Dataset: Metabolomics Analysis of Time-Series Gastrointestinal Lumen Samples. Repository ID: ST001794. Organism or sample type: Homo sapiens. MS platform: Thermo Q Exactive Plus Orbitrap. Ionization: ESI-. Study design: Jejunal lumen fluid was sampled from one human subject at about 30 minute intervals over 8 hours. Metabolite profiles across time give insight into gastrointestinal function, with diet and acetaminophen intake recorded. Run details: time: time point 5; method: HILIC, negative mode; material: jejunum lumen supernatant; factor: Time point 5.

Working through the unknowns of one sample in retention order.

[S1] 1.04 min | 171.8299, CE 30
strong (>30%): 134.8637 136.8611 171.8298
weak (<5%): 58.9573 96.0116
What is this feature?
Likely inorganic or metal-containing ion. (p = 0.65)

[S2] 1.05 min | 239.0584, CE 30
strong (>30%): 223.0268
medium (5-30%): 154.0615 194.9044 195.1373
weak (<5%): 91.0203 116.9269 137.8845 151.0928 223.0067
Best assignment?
Tentative composition C11H12ClN2O2-. This ion alone may not settle the call. (p = 0.73).
Peaks: m/z 223.0268 C10H8ClN2O2- loss of CH4

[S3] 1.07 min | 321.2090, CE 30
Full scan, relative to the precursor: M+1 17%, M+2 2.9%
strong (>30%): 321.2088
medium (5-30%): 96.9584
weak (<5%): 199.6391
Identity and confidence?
Ion C16H33O4S-, likely [M-H]- of C16H34O4S; structure open. Likely class: Organic sulfuric acids and derivatives. A better scan would help confirm this. (p = 0.79).
Structure candidates for C16H34O4S [M-H]-, most likely first: 0.28 Hexadecyl sulfate, CCCCCCCCCCCCCCCCOS(=O)(=O)O; 0.07 2-hexyldecyl hydrogen sulfate, CCCCCCCCC(CCCCCC)COS(=O)(=O)O; 0.05 hexadecan-2-yl hydrogen sulfate, CCCCCCCCCCCCCCC(C)OS(=O)(=O)O; 0.04 7-methylpentadecyl hydrogen sulfate, CCCCCCCCC(C)CCCCCCOS(=O)(=O)O; 0.04 2-methylpentadecan-6-yl hydrogen sulfate, CCCCCCCCCC(CCCC(C)C)OS(=O)(=O)O; 0.52 not listed
Peaks: m/z 321.2088 C16H33O4S- precursor; m/z 96.9584 HO4S-

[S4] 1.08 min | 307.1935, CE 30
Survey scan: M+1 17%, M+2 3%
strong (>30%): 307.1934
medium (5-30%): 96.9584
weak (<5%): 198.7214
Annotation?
Tentative composition C15H31O4S-. This ion alone may not settle the call. (p = 0.67).
Peaks: m/z 307.1934 C15H31O4S- precursor; m/z 96.9584 HO4S-

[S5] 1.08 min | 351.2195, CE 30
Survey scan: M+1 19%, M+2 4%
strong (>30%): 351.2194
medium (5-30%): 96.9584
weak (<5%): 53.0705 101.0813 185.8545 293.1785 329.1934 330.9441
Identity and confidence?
Tentative composition C17H35O5S-. This ion alone may not settle the call. (p = 0.88).
Peaks: m/z 351.2194 C17H35O5S- precursor; m/z 293.1785 C14H29O4S- loss of C3H6O; m/z 96.9584 HO4S-

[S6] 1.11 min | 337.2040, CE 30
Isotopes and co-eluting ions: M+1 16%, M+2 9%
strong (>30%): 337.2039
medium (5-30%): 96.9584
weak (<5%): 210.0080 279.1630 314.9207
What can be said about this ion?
Tentative composition C16H33O5S-. This ion alone may not settle the call. (p = 0.76).
Peaks: m/z 337.2039 C16H33O5S- precursor; m/z 279.1630 C13H27O4S- loss of C3H6O; m/z 96.9584 HO4S-

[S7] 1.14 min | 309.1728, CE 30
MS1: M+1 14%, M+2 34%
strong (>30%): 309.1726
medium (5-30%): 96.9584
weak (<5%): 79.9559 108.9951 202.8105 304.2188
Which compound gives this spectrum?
Tentative composition C14H29O5S-. A better scan would help confirm this. (p = 0.78).
Peaks: m/z 309.1726 C14H29O5S- precursor; m/z 96.9584 HO4S-

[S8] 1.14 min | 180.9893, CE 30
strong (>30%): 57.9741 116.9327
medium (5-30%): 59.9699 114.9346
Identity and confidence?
Likely inorganic or metal-containing ion. (p = 0.65) The spectrum may be mixed.

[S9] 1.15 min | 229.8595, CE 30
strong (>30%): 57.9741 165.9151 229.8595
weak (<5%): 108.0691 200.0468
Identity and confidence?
Likely inorganic or metal-containing ion. (p = 0.65)

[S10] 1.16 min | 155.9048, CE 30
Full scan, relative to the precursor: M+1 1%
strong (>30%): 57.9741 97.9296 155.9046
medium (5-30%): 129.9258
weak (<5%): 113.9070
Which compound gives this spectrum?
Likely inorganic or metal-containing ion. (p = 0.80)

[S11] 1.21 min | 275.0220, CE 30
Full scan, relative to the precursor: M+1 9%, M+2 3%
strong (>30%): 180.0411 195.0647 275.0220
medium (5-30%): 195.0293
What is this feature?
Tentative composition C10H11O7S-. (p = 0.77).
Peaks: m/z 275.0220 C10H11O7S- precursor; m/z 195.0647 C10H11O4- loss of SO3

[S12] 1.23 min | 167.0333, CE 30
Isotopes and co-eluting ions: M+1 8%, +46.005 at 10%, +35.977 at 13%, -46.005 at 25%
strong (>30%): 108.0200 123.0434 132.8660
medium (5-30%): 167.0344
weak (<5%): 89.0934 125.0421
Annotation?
Tentative composition C8H7O4-. This ion alone may not settle the call. (p = 0.63).
Peaks: m/z 167.0344 C8H7O4- precursor; m/z 123.0434 C7H7O2- loss of CO2

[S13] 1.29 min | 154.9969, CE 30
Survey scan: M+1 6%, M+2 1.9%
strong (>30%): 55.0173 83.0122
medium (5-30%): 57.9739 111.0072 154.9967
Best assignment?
Ion C6H3O5-, likely [M-H]- of C6H4O5; structure open. (p = 0.81).
Peaks: m/z 154.9967 C6H3O5- precursor; m/z 111.0072 C5H3O3- loss of CO2; m/z 83.0122 C4H3O2- loss of C2O3; m/z 55.0173 C3H3O- loss of C3O4

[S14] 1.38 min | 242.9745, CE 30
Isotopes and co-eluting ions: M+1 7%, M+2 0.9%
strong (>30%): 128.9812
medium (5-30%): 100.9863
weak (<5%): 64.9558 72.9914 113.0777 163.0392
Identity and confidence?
Likely inorganic or metal-containing ion. (p = 0.80)

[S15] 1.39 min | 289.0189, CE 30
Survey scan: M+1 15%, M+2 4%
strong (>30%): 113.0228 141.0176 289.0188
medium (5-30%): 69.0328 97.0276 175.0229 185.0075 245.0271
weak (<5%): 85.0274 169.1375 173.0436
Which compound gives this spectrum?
Tentatively Ascorbic acid, O=C1OC(C(O)CO)C(O)=C1O (C6H8O6, [M+CF3COO]-). This ion alone may not settle the call. (p = 0.50).
Peaks: m/z 245.0271 C7H8F3O6- loss of CO2; m/z 69.0328 C4H5O-
